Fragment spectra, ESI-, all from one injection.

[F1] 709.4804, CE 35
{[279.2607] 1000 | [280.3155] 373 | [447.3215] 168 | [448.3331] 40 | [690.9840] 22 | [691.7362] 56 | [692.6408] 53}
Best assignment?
Tentative composition C40H70O8P-. A better scan would help confirm this. Much of the strong signal is not assigned to this ion. Eluted at 5783 s.

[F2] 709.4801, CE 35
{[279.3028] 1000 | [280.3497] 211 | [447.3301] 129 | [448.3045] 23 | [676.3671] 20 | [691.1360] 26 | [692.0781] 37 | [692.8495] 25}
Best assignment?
Tentative composition C40H70O8P-. A better scan would help confirm this. Much of the strong signal is not assigned to this ion. Eluted at 5786 s.

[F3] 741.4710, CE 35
{[277.2099] 108 | [279.3181] 27 | [505.3682] 1000 = C27H54O6P- | [697.4427] 33 | [721.0334] 20 | [722.9804] 37}
Best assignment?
Tentative composition C40H70O10P-. Eluted at 5795 s.

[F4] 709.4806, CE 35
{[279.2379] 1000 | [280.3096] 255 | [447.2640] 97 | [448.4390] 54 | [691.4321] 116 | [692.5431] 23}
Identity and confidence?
Tentative composition C40H70O8P-. A better scan would help confirm this. Much of the strong signal is not assigned to this ion. Eluted at 5813 s.

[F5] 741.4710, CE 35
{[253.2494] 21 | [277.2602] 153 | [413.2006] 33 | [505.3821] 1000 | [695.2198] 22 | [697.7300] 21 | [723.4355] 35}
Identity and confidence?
No confident formula. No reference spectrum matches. Eluted at 5824 s.

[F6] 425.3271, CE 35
{[347.3453] 23 | [363.3262] 572 = C24H43O2- (CH2O3 lost) | [367.2397] 25 | [379.4119] 168 | [380.6794] 22 | [381.4219] 118 | [389.3904] 232 | [405.1486] 36 | [407.3150] 1000 = C25H43O4- (H2O lost)}
Which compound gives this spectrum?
Tentative composition C25H45O5-. Eluted at 5839 s.

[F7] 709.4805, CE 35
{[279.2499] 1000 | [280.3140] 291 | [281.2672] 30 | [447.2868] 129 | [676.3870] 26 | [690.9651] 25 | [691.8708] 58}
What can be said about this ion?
Tentative composition C40H70O8P-. A better scan would help confirm this. Much of the strong signal is not assigned to this ion. Eluted at 5841 s.

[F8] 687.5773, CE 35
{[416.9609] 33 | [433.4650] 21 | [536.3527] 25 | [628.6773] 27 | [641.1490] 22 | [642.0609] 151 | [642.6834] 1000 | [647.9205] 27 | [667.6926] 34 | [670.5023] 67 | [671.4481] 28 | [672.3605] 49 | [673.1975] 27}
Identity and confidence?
Tentative composition C40H79O8-. Much of the strong signal is not assigned to this ion. Eluted at 5842 s.

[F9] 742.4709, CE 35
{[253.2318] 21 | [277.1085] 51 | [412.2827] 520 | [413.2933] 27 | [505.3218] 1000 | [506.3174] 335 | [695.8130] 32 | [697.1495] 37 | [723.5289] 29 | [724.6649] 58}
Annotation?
Candidate ion formulas, none certain: C46H64NO7- 0.09. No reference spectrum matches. Eluted at 5862 s.

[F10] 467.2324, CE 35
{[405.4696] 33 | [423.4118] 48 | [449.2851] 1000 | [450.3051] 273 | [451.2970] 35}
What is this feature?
Tentative composition C21H39O9S-. Much of the strong signal is not assigned to this ion. Eluted at 5862 s.

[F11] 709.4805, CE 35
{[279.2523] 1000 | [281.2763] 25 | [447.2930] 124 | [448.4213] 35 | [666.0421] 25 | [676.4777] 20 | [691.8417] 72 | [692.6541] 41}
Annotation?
Tentative composition C40H70O8P-. A better scan would help confirm this. Much of the strong signal is not assigned to this ion. Eluted at 5864 s.

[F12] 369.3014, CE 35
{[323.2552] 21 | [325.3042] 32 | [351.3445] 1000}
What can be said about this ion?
Tentative composition C22H41O4-. Much of the strong signal is not assigned to this ion. Eluted at 5865 s.

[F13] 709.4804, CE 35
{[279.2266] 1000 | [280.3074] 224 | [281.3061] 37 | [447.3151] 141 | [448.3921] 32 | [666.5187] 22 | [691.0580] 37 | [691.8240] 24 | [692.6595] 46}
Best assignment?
Tentative composition C40H70O8P-. Eluted at 5867 s.

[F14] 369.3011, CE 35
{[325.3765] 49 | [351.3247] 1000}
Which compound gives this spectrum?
The ion is C22H41O4-. A better scan would help confirm this. Much of the strong signal is not assigned to this ion. Eluted at 5867 s.

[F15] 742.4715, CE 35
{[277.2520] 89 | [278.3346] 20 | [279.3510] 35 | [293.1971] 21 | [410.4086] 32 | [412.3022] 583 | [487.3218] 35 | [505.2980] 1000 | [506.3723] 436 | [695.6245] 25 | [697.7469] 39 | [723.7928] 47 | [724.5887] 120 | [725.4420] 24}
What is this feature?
Candidate ion formulas, none certain: C34H68N3O14- 0.13. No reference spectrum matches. Eluted at 5889 s.

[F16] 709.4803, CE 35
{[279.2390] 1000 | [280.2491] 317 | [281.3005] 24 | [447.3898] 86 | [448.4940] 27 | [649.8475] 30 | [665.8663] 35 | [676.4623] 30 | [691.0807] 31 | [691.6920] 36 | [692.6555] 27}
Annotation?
Tentative composition C40H70O8P-. Much of the strong signal is not assigned to this ion. Eluted at 5892 s.

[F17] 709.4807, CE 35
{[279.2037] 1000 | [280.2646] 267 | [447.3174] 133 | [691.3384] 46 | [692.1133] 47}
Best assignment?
Tentative composition C40H70O8P-. A better scan would help confirm this. Much of the strong signal is not assigned to this ion. Eluted at 5898 s.

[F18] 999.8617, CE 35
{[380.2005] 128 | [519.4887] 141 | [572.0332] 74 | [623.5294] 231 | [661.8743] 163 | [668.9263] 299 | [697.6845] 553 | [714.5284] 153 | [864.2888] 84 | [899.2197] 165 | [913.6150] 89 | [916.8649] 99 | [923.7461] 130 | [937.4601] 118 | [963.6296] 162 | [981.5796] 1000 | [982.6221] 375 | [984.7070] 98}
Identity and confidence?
Tentative composition C63H115O8-. A better scan would help confirm this. Much of the strong signal is not assigned to this ion. Eluted at 5919 s.

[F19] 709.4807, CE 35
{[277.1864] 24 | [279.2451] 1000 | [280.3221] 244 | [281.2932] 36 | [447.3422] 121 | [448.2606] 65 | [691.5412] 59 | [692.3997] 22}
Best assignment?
C40H70O8P-; most likely C40H71O8P as [M-H]-. No structure assigned. A better scan would help confirm this. Eluted at 5920 s.
Structure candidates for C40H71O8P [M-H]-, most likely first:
- 6% CCCCCC=CCC=CCCCCCCCC(=O)OCC(COP(=O)(O)OC)OC(=O)CCCCCCCC=CCC=CCCCCC
- 3% CCCCC=CCC=CCCCCCCCC(=O)OCC(COP(=O)(O)OCC)OC(=O)CCCCCCCC=CCC=CCCCCC
- 91% not listed

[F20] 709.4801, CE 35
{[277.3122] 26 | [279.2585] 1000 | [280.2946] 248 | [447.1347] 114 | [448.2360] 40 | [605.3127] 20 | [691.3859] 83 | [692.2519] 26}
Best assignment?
Tentative composition C40H70O8P-. A better scan would help confirm this. Much of the strong signal is not assigned to this ion. Eluted at 5923 s.

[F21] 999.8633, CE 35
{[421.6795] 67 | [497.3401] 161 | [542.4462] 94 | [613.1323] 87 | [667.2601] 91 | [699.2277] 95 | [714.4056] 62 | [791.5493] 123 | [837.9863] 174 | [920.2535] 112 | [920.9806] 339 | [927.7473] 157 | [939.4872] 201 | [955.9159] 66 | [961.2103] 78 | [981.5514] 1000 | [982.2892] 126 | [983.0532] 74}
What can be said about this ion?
Tentative composition C63H115O8-. A better scan would help confirm this. Much of the strong signal is not assigned to this ion. Eluted at 5924 s.

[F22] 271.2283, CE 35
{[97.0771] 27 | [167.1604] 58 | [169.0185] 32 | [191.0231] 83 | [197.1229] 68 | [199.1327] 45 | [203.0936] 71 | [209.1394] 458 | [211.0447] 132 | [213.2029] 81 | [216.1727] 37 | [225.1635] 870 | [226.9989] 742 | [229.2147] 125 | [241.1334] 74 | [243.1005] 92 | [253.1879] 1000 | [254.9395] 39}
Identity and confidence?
Tentative composition C16H31O3-. A better scan would help confirm this. Much of the strong signal is not assigned to this ion. Eluted at 5930 s.

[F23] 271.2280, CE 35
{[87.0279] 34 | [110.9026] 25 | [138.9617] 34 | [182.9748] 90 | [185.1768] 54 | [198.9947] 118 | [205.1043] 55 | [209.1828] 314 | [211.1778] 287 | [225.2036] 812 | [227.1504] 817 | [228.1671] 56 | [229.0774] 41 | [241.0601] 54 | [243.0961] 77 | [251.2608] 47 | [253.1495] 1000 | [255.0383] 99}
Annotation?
Tentative composition C16H31O3-. Much of the strong signal is not assigned to this ion. Eluted at 5933 s.

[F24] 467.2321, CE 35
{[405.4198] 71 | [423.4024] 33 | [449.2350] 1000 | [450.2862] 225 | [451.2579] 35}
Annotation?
Tentative composition C21H39O9S-. Much of the strong signal is not assigned to this ion. Eluted at 5946 s.

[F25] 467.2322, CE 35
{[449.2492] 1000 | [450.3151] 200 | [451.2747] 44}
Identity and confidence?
Tentative composition C21H39O9S-. Much of the strong signal is not assigned to this ion. Eluted at 5948 s.

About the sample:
MS platform: LTQ-FT (Thermo Fisher Scientific)
Sample: a blank or control run
Study: LC-MS analysis of parsley
